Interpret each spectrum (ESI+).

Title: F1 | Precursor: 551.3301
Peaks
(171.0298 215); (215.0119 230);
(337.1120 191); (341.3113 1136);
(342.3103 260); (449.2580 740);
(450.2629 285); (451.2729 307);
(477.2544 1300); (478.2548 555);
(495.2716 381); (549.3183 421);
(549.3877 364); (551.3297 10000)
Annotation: C33H44FN2O4+; most likely C33H43FN2O4 as [M+H]+. No structure assigned. A better scan would help confirm this. RT 8.4 min.
Fragment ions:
  551.3297 C33H44FN2O4+ (precursor)
  495.2716 C29H36FN2O4+ (loss of C4H8)
  477.2544 C29H34FN2O3+ (loss of C4H10O)
Chance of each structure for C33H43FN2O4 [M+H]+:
  Cc1nc2c(cc(C3CCC(C)(C)CC3)n2C)c(-c2cc(F)c3c(c2C)CCCO3)c1C(OC(C)(C)C)C(=O)O 0.27
  other 0.73

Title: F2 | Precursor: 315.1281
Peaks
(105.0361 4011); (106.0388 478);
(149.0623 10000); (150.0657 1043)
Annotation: Likely Diethylene glycol dibenzoate, O=C(OCCOCCOC(=O)c1ccccc1)c1ccccc1 or a close isomer (C18H18O5, [M+H]+). RT 8.6 min.
Fragment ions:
  149.0623 C9H9O2+
Chance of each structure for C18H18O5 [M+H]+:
  Diethylene glycol dibenzoate, O=C(OCCOCCOC(=O)c1ccccc1)c1ccccc1 0.45
  other 0.55

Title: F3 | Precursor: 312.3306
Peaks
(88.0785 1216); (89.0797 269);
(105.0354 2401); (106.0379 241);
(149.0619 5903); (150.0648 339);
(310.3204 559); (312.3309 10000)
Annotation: Ion formula probably C20H42NO+. A better scan would help confirm this. RT 8.9 min.

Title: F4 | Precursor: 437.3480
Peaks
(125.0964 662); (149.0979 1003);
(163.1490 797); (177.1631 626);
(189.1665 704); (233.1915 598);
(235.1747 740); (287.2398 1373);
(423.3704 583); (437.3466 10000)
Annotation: Ion formula C30H45O2+; adduct and structure open. Class: Prenol lipids. A better scan would help confirm this. RT 8.9 min.
Fragment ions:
  437.3466 C30H45O2+ (precursor)
  287.2398 C20H31O+
  233.1915 C16H25O+
  189.1665 C14H21+
  177.1631 C13H21+
  163.1490 C12H19+
  149.0979 C10H13O+
  125.0964 C8H13O+
Chance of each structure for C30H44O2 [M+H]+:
  CC1CCC2(C)CCC3(C)C(=CC(=O)C4C5(C)C=CC(=O)C(C)(C)C5CCC43C)C2C1C (in silico) 0.08
  CC1(C)CCC2(C)CCC3(C)C(=CC(=O)C4C5(C)C=CC(=O)C(C)(C)C5CCC43C)C2C1 (in silico) 0.07
  CC1(C)CCC2(C)CCC3(C)C(C(=O)C=C4C5(C)C=CC(=O)C(C)(C)C5CCC43C)C2C1 0.03
  other 0.82

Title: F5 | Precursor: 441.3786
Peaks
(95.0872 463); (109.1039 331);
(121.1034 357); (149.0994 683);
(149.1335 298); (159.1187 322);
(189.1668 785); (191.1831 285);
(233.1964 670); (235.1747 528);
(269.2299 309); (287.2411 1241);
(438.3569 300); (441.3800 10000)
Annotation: Tentatively 11-oxo-alpha-amyrin, CC1CCC2(C)CCC3(C)C(=CC(=O)C4C5(C)CCC(O)C(C)(C)C5CCC43C)C2C1C or a related isomer (C30H48O2, [M+H]+). Class: Prenol lipids. RT 8.9 min.
Fragment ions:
  441.3800 C30H49O2+ (precursor)
  287.2411 C20H31O+
  269.2299 C20H29+
  189.1668 C14H21+
  159.1187 C12H15+
  149.1335 C11H17+
  121.1034 C9H13+
  95.0872 C7H11+
Chance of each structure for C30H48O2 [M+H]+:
  11-oxo-alpha-amyrin, CC1CCC2(C)CCC3(C)C(=CC(=O)C4C5(C)CCC(O)C(C)(C)C5CCC43C)C2C1C 0.09
  11-oxo-beta-amyrin, CC1(C)CCC2(C)CCC3(C)C(=CC(=O)C4C5(C)CCC(O)C(C)(C)C5CCC43C)C2C1 0.07
  other 0.84

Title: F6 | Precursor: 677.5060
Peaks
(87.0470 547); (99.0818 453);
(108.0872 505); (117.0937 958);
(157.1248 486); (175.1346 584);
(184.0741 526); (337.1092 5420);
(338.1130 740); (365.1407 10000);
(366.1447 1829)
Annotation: Ion formula probably C37H70N2NaO7+. A better scan would help confirm this. RT 9.0 min.

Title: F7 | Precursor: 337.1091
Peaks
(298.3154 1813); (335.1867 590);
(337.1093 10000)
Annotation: Ion formula probably C18H18NaO5+. A better scan would help confirm this. RT 9.1 min.

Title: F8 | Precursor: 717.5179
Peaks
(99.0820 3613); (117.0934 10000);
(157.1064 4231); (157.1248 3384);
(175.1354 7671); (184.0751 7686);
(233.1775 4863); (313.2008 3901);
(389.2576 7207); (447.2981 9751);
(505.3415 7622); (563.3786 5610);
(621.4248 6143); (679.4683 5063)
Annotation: Fragments with one fitting formula: 157.1248 C9H17O2+, 117.0934 C6H13O2+. RT 9.2 min.

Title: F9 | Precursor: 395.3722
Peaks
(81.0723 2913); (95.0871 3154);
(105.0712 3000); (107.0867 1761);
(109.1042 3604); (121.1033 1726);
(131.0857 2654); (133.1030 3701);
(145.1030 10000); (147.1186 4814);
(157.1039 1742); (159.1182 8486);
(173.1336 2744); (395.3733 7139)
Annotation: Ion formula probably C29H47+. Class: Steroids and steroid derivatives. A better scan would help confirm this. RT 9.3 min.
Fragment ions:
  395.3733 C29H47+ (precursor)
  173.1336 C13H17+
  159.1182 C12H15+
  157.1039 C12H13+
  147.1186 C11H15+
  145.1030 C11H13+
  133.1030 C10H13+
  131.0857 C10H11+
  121.1033 C9H13+
  107.0867 C8H11+
  105.0712 C8H9+
  95.0871 C7H11+
Chance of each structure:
  Ikshusterol, CCC(CCC(C)C1CCC2C3C(O)C=C4CC(O)CCC4(C)C3CCC12C)C(C)C as [M+H-2H2O]+ 0.13
  Stigmast-4-ene-3,6-diol, CCC(CCC(C)C1CCC2C3CC(O)C4=CC(O)CCC4(C)C3CCC12C)C(C)C as [M+H-2H2O]+ 0.03
  CCC(CCC(C)C1CCC2C3C=CC4=CC=CCC4(C)C3CCC12C)C(C)C as [M+H]+ 0.03
  other 0.81

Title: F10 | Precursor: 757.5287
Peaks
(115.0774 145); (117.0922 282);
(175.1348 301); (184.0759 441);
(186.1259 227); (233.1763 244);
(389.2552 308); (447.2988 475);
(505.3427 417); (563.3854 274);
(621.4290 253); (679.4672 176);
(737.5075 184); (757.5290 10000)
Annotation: Ion formula probably C42H75N2NaO6P+. Another ion of the same compound would help confirm this. RT 9.4 min.
Fragment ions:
  757.5290 C42H75N2NaO6P+ (precursor)
  186.1259 C11H17NNa+
  117.0922 C6H13O2+
  115.0774 C6H11O2+

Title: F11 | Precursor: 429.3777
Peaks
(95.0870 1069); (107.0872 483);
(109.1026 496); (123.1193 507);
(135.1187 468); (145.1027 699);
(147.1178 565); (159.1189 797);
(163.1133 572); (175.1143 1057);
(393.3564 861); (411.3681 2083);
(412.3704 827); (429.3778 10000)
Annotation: Tentatively CCC(CCC(C)C1CCC2C3C(=O)C=C4CC(O)CCC4(C)C3CCC12C)C(C)C or a related isomer (C29H48O2, [M+H]+). Class: Steroids and steroid derivatives. RT 9.4 min.
Fragment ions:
  429.3778 C29H49O2+ (precursor)
  411.3681 C29H47O+ (loss of H2O)
  393.3564 C29H45+ (loss of 2 H2O)
  175.1143 C12H15O+
  163.1133 C11H15O+
  159.1189 C12H15+
  147.1178 C11H15+
  145.1027 C11H13+
  135.1187 C10H15+
  123.1193 C9H15+
  109.1026 C8H13+
  107.0872 C8H11+
  95.0870 C7H11+
Chance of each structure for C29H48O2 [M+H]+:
  CCC(CCC(C)C1CCC2C3C(=O)C=C4CC(O)CCC4(C)C3CCC12C)C(C)C 0.35
  CCC(CCC(C)C1CCC2C3C(C=O)=C4CC(O)CCC4(C)C3CCC12C)C(C)C 0.07
  Stigmastane-3,6-dione, CCC(CCC(C)C1CCC2C3CC(=O)C4CC(=O)CCC4(C)C3CCC12C)C(C)C 0.05
  other 0.53

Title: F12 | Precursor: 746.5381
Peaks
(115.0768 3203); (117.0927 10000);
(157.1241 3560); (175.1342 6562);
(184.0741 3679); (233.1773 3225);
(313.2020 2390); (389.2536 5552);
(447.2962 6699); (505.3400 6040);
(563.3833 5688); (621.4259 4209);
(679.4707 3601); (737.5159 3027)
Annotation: Formula candidates: C40H76NO11+, score 0.09. RT 9.4 min.

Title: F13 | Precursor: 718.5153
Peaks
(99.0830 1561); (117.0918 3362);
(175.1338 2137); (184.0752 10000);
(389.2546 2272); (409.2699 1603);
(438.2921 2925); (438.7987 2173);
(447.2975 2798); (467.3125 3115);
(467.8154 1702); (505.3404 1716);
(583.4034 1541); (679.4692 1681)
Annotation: Ion formula probably C42H73NO6P+. Another ion of the same compound would help confirm this. RT 9.5 min.
Fragment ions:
  409.2699 C20H42O6P+
  175.1338 C9H19O3+
  117.0918 C6H13O2+

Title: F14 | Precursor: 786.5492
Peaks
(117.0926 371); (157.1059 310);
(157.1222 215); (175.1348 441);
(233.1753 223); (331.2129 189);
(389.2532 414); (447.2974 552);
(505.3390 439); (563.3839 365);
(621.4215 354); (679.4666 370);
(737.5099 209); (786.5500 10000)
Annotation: Ion formula probably C44H78NNaO7P+. Another ion of the same compound would help confirm this. RT 9.6 min.
Fragment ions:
  786.5500 C44H78NNaO7P+ (precursor)
  233.1753 C12H25O4+
  175.1348 C9H19O3+
  157.1222 C9H17O2+
  117.0926 C6H13O2+

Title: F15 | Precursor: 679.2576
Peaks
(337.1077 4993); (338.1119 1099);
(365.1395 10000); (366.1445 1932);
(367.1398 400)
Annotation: Formula candidates: C33H43O15+, score 0.36. RT 9.7 min.

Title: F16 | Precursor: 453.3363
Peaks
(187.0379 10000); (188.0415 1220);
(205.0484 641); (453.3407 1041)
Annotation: Ion formula probably C28H46NaO3+. RT 10.1 min.
Chance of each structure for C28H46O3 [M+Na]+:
  Cc1c(O)cc2c(c1C=O)OC(C)(CCCC(C)CCCC(C)CCCC(C)C)CC2 0.11
  Cc1cc(O)c(C=O)c2c1OC(C)(CCCC(C)CCCC(C)CCCC(C)C)CC2 0.10
  CC(=O)c1c(O)ccc2c1OC(C)(CCCC(C)CCCC(C)CCCC(C)C)CC2 0.06
  CC(=O)c1cc2c(cc1O)OC(C)(CCCC(C)CCCC(C)CCCC(C)C)CC2 0.04
  other 0.69

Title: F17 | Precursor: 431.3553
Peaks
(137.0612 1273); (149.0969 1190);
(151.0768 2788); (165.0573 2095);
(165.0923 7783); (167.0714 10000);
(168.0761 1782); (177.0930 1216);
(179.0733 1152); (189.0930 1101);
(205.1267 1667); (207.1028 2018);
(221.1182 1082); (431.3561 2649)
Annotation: Ion formula probably C28H47O3+. A better scan would help confirm this. RT 10.1 min.
Fragment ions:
  431.3561 C28H47O3+ (precursor)
  221.1182 C13H17O3+
  207.1028 C12H15O3+
  189.0930 C12H13O2+
  179.0733 C10H11O3+
  177.0930 C11H13O2+
  167.0714 C9H11O3+
  165.0923 C10H13O2+
  165.0573 C9H9O3+
  151.0768 C9H11O2+
  149.0969 C10H13O+
  137.0612 C8H9O2+
Chance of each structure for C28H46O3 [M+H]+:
  CC1=C(C)C2=C(CCC(C)(CCCC(C)CCCC(C)CCCC(C)C)O2)C(=O)C1=O 0.07
  CC(=CCC1=C(O)C(C)=C(C)C(=O)C1=O)CCCC(C)CCCC(C)CCCC(C)C 0.04
  Cc1c(O)cc2c(c1C)OC(C)(CCCC(C)CCCC(C)CCCC(C)C)CC2=O 0.03
  other 0.86

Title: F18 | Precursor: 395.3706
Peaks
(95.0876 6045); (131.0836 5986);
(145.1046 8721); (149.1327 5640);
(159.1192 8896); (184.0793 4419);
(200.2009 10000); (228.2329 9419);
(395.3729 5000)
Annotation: Ion formula probably C29H47+. A better scan would help confirm this. Much of the strong signal is not assigned to this ion. RT 10.3 min.

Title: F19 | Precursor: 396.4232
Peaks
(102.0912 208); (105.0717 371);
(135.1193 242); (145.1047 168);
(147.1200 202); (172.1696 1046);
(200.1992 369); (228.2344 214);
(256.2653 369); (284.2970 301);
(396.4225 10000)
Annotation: Ion formula probably C26H54NO+. A better scan would help confirm this. RT 10.3 min.
Fragment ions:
  396.4225 C26H54NO+ (precursor)
  284.2970 C18H38NO+
  256.2653 C16H34NO+
  228.2344 C14H30NO+
  172.1696 C10H22NO+
  135.1193 C10H15+
  102.0912 C5H12NO+
Chance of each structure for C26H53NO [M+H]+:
  N-octadecyloctanamide, CCCCCCCCCCCCCCCCCCNC(=O)CCCCCCC 0.23
  2,3-dimethyl-N-octadecylhexanamide, CCCCCCCCCCCCCCCCCCNC(=O)C(C)C(C)CCC 0.12
  2-ethyl-N-octadecylhexanamide, CCCCCCCCCCCCCCCCCCNC(=O)C(CC)CCCC 0.04
  other 0.61

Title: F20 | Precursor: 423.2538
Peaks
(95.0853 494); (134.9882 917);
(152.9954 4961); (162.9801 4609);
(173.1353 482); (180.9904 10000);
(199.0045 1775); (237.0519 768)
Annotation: C20H40O7P+; most likely C20H39O7P as [M+H]+. No structure assigned. A better scan would help confirm this. RT 10.5 min.
Fragment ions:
  237.0519 C8H14O6P+
  180.9904 C4H6O6P+
  173.1353 C13H17+
  162.9801 C4H4O5P+
  152.9954 C3H6O5P+
  95.0853 C7H11+
Chance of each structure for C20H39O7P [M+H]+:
  dibutyl 2-dibutoxyphosphorylbutanedioate, CCCCOC(=O)CC(C(=O)OCCCC)P(=O)(OCCCC)OCCCC 0.26
  (1,4-dioctoxy-1,4-dioxobutan-2-yl)phosphonic acid, CCCCCCCCOC(=O)CC(C(=O)OCCCCCCCC)P(=O)(O)O 0.10
  other 0.64

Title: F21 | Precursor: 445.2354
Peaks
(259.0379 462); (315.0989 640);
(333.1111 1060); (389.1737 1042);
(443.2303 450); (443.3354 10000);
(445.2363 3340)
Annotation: Ion formula probably C20H39NaO7P+. Much of the strong signal is not assigned to this ion. RT 10.6 min.

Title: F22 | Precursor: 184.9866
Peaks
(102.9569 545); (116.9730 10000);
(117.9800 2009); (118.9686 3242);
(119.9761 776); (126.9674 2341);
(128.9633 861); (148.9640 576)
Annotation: Reads as inorganic or metal-containing ion. RT 10.6 min.

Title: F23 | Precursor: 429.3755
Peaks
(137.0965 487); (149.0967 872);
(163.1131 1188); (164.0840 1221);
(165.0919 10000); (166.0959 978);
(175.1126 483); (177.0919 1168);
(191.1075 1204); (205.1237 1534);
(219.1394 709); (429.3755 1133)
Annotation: C29H49O2+; most likely C29H48O2 as [M+H]+. No structure assigned. Class: Prenol lipids. RT 10.6 min.
Fragment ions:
  429.3755 C29H49O2+ (precursor)
  219.1394 C14H19O2+
  205.1237 C13H17O2+
  191.1075 C12H15O2+
  177.0919 C11H13O2+
  175.1126 C12H15O+
  165.0919 C10H13O2+
  163.1131 C11H15O+
  149.0967 C10H13O+
  137.0965 C9H13O+
Chance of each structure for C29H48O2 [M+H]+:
  C=C(C)CCCC(C)CCCC(C)CCCC1(C)CCc2c(C)c(O)c(C)c(C)c2O1 0.30
  C=C(C)C(CCC(C)CCCC(C)C)CCC1(C)CCc2c(C)c(O)c(C)c(C)c2O1 0.03
  other 0.67

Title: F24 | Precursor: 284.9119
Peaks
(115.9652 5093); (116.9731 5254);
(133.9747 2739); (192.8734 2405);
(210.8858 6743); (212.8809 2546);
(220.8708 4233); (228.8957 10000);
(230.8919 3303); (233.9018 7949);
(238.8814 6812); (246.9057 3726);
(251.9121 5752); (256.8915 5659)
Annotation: Reads as inorganic or metal-containing ion. RT 10.6 min.

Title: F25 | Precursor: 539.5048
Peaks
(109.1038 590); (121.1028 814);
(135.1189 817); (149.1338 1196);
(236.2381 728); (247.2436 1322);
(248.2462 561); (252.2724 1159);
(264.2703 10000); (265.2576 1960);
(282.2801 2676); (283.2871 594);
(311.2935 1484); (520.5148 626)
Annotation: Ion formula probably C34H67O4+. A better scan would help confirm this. Much of the strong signal is not assigned to this ion. RT 10.8 min.

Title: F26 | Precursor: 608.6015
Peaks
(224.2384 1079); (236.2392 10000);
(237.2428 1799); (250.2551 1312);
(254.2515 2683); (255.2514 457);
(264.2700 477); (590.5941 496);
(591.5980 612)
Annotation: Tentatively the lipid Cer 39:1;O2 (C39H77NO3, [M+H]+). RT 10.9 min.
Fragment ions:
  590.5941 C39H76NO2+ (loss of H2O)
  264.2700 C18H34N+
  254.2515 C16H32NO+
  250.2551 C17H32N+
  236.2392 C16H30N+
  224.2384 C15H30N+

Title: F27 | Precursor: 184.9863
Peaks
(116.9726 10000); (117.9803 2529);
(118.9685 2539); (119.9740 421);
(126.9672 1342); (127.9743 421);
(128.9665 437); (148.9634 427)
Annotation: Reads as inorganic or metal-containing ion. RT 11.0 min.

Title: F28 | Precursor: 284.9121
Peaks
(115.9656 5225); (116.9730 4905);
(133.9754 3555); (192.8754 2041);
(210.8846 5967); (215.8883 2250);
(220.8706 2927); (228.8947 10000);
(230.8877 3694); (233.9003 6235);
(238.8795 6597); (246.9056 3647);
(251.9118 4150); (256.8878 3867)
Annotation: Reads as inorganic or metal-containing ion. RT 11.2 min.

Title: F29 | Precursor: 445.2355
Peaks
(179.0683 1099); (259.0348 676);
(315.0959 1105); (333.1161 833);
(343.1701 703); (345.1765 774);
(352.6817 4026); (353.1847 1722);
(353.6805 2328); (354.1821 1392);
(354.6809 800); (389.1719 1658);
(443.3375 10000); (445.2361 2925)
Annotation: Ion formula probably C20H39NaO7P+. A better scan would help confirm this. Much of the strong signal is not assigned to this ion. RT 11.3 min.

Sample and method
Species: Homo sapiens
MS platform: maXis
Study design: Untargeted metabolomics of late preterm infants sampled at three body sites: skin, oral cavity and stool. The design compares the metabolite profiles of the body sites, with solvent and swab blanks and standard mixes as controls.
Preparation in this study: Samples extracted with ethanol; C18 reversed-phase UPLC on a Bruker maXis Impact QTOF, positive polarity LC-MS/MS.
Material: feces
Method: C18 RP-UPLC maXis Impact positive mode
Clinical group: healthy late preterm infant
Repository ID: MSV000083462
